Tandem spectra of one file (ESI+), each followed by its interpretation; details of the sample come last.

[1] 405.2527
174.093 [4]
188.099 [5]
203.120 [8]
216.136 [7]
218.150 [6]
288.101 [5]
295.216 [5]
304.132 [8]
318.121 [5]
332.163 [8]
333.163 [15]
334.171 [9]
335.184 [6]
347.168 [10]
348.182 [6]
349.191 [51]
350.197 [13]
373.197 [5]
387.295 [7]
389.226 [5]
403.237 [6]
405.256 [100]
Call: Tentative formulas, best first: C26H33N2O2+ (41% of fragment height). Retention 529 s.

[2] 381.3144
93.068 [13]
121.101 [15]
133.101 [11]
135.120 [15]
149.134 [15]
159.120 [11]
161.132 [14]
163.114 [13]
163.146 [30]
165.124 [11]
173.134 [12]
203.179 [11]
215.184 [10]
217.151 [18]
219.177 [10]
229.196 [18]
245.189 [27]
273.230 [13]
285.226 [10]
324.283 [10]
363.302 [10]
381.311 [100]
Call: Mass differences fit H2O to 363.302. Fragments with one fitting formula: 161.132 C12H17+, 133.101 C10H13+, 121.101 C9H13+. Retention 529 s.

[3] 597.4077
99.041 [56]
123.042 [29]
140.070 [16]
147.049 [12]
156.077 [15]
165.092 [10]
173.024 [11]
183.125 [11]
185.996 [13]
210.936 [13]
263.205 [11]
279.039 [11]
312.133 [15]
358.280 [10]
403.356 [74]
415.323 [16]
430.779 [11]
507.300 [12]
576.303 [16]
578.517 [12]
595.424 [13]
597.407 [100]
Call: Fragments with one fitting formula: 140.070 C7H10NO2+. Retention 533 s.

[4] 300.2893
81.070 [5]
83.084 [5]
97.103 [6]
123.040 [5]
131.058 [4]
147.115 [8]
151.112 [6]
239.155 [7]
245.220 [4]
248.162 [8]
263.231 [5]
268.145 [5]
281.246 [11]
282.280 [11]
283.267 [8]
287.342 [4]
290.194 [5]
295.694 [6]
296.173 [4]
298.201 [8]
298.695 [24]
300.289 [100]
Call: Best ion formula, uncertain: C18H38NO2+. Retention 529 s.

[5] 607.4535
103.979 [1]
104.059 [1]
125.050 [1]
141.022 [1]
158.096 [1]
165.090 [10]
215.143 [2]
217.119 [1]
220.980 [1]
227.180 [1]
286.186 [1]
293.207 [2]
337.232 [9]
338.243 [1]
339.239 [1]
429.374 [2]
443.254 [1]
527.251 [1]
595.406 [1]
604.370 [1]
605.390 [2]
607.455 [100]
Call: Best ion formula, uncertain: C34H64NaO7+. This scan alone may not settle the call. Retention 528 s.

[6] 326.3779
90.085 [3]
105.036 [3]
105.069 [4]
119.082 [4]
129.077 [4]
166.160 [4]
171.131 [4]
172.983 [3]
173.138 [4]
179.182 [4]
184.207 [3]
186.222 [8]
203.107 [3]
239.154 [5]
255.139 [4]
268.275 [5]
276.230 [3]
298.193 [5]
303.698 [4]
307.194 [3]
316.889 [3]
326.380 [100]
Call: Fragments with one fitting formula: 119.082 C4H11N2O2+, 105.069 C8H9+. Retention 530 s.

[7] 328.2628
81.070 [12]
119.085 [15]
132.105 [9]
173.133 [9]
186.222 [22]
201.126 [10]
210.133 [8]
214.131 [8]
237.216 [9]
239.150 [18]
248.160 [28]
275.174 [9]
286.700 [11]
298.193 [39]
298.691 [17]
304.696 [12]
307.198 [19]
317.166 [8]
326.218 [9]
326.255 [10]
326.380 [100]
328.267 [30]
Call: Fragments with one fitting formula: 119.085 C9H11+. Retention 532 s.

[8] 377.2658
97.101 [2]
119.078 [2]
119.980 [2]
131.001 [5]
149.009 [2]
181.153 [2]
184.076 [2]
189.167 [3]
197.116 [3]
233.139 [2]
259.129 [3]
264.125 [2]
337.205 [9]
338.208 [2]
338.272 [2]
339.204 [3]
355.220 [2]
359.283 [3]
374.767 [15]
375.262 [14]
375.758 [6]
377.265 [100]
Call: Composition C21H38NaO4+; not identified further. Another ion of the same compound would help confirm this. Retention 537 s.

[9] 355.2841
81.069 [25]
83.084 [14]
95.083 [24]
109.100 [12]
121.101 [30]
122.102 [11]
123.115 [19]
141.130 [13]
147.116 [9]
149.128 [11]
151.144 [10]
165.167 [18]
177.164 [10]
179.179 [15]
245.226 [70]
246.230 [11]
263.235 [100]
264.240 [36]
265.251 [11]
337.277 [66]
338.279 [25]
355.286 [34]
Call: Composition C21H39O4+; not identified further. Retention 536 s.

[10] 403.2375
162.092 [3]
173.081 [4]
174.092 [10]
176.106 [4] [C11H14NO+]
187.099 [3] [C12H13NO+•]
188.107 [22] [C12H14NO+]
189.112 [3]
198.090 [5] [C13H12NO+]
202.123 [8]
213.115 [5]
214.122 [3] [C14H16NO+]
228.137 [16] [C15H18NO+]
311.238 [5]
316.163 [3]
345.162 [4]
347.176 [7]
348.176 [4]
373.190 [20] [C24H25N2O2+ (C2H6 lost)]
387.201 [4]
388.214 [5] [C25H28N2O2+•]
401.265 [12]
403.239 [100] [C26H31N2O2+ precursor]
Call: Best ion formula, uncertain: C26H31N2O2+. This scan alone may not settle the call. Estimated probability 0.70. Retention 543 s.

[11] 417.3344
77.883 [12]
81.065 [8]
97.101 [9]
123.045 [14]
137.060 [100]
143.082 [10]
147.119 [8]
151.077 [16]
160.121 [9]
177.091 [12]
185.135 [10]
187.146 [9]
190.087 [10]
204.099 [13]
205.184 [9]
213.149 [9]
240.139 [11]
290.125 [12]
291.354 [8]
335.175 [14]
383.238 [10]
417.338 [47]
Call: Composition C27H45O3+; not identified further. This scan alone may not settle the call. Retention 534 s.

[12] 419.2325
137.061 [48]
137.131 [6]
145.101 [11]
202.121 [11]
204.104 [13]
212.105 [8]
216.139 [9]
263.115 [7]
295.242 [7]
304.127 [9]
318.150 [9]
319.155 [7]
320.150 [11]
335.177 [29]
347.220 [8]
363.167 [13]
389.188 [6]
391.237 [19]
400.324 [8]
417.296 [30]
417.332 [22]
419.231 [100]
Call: Mass differences fit CO to 391.237. Fragments with one fitting formula: 145.101 C11H13+. Retention 536 s.

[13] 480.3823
95.086 [6]
131.087 [7]
133.100 [4]
135.117 [8] [C10H15+]
139.109 [4]
149.131 [8] [C11H17+]
161.133 [8]
173.133 [7] [C13H17+]
175.147 [5] [C13H19+]
177.163 [8] [C13H21+]
215.176 [4]
219.176 [5]
227.179 [8] [C17H23+]
231.175 [5]
233.193 [5]
245.190 [20] [C17H25O+]
246.190 [5]
273.216 [5]
421.348 [14]
439.357 [100] [C30H47O2+ (C2H3N lost)]
440.363 [22]
441.368 [9]
Call: Best ion formula, uncertain: C32H50NO2+. Another ion of the same compound would help confirm this. Estimated probability 0.54. Retention 529 s.

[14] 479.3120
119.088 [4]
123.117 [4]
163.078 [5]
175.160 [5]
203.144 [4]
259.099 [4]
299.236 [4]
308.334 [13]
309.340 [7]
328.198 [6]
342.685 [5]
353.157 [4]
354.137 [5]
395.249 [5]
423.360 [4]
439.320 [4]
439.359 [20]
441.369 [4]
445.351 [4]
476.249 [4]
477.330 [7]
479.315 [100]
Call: Fragments with one fitting formula: 123.117 C9H15+. Retention 543 s.

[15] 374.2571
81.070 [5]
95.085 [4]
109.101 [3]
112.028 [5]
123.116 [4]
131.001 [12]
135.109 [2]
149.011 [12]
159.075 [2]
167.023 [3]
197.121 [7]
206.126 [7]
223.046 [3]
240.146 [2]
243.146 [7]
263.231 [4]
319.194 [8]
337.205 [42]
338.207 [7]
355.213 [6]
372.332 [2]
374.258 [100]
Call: Fragments with one fitting formula: 123.116 C9H15+, 109.101 C8H13+, 95.085 C7H11+, 81.070 C6H9+. Retention 540 s.

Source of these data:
Source: Mus musculus
Acquired on: maXis
Strain: FVB
Extract: ethanol-water (9:1)
Method: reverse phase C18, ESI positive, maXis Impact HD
Health: TGFbRflox/flox
Material: feces
Antibiotics: none
Time: 2-3 months
Treatment: normal chow diet
Dataset: Steatohepatitis progresses to cancer via immunosuppression of HCC directed CD8+ T cells
